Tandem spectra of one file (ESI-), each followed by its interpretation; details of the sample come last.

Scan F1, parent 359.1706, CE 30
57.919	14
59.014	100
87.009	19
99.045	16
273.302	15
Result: Ion formula C17H27O8-; adduct and structure open. A better scan would help confirm this. Estimated probability 0.97. The spectrum may be mixed. Observed at 2.2 min.
Peak assignments: 99.045 = C5H7O2-; 87.009 = C3H3O3-; 59.014 = C2H3O2-

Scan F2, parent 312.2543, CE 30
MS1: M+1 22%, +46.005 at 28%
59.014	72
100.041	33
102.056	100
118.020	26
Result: Ion formula probably C18H34NO3-. Estimated probability 0.66. Observed at 2.2 min.
Peak assignments: 102.056 = C4H8NO2-; 100.041 = C4H6NO2-; 59.014 = C2H3O2-

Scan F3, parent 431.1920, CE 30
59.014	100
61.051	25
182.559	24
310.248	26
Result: Ion formula C20H31O10-; adduct and structure open. A better scan would help confirm this. Estimated probability 0.95. The spectrum may be mixed. Observed at 2.2 min.
Peak assignments: 59.014 = C2H3O2-

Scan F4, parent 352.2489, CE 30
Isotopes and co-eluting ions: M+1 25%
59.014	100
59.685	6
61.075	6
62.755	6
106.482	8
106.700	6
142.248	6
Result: Ion formula C20H34NO4-; adduct and structure open. A better scan would help confirm this. Estimated probability 0.96. Observed at 2.2 min.
Peak assignments: 59.014 = C2H3O2-

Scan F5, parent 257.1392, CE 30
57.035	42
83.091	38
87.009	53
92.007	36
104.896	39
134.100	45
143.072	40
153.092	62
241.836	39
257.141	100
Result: Ion formula probably C13H21O5-. Estimated probability 0.76. The spectrum may be mixed. Observed at 2.2 min.
Peak assignments: 257.141 = C13H21O5- (precursor); 153.092 = C9H13O2-; 143.072 = C7H11O3-; 87.009 = C3H3O3-; 57.035 = C3H5O-

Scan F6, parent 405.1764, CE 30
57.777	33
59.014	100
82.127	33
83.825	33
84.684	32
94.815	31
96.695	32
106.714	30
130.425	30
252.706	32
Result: Ion formula probably C18H29O10-. A better scan would help confirm this. Some main peaks are unassigned, so the spectrum may be mixed. The spectrum may be mixed. Observed at 2.2 min.

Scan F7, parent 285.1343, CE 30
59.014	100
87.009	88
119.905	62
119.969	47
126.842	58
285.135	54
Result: Ion formula probably C14H21O6-. Estimated probability 0.85. The spectrum may be mixed. Observed at 2.2 min.
Peak assignments: 285.135 = C14H21O6- (precursor); 87.009 = C3H3O3-; 59.014 = C2H3O2-

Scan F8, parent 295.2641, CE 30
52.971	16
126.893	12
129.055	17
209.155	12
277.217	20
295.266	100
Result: Ion formula probably C19H35O2-. Another ion of the same compound would help confirm this. The spectrum may be mixed. Observed at 2.2 min.

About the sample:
Source: Caenorhabditis elegans
Instrument: Thermo Orbitrap ID-X Tribrid
Preparation in this study: ~5,000 day 1 adult worms, Folch extraction with LipidSplash standards; reversed phase C18 UHPLC (Accucore), Orbitrap ID-X, positive and negative ESI, data-dependent MS2.
Sample metadata: method: negative mode lipidomics, C18; medium: NGM plates with OP50, 51 mM NaCl; material: whole worms (day 1 adults); genotype: wild type; time: day 1 adult
Dataset: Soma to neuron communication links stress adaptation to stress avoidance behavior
